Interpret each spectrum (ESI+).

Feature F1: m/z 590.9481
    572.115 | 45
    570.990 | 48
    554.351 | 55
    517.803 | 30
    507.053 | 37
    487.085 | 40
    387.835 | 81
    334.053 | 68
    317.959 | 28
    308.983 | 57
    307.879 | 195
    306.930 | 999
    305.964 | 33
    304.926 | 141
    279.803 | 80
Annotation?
Likely inorganic or metal-containing ion. Eluted at 192 s.

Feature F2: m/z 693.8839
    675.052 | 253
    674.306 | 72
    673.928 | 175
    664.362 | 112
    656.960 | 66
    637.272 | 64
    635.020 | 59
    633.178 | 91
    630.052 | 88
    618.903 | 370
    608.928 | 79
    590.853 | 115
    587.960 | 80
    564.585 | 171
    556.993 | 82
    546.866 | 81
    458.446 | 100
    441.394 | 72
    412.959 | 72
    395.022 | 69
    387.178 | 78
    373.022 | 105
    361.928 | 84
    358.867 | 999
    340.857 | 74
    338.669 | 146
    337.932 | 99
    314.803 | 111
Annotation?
Likely inorganic or metal-containing ion. Eluted at 209 s.

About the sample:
Sample origin: Fungi
Mass spectrometer: amaZon X
Preparation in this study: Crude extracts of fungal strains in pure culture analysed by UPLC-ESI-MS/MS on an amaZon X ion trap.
Material: crude extract of pure fungal culture
Setting: root endosphere isolate
Method: UPLC-ESI-MS/MS, amaZon X
Title: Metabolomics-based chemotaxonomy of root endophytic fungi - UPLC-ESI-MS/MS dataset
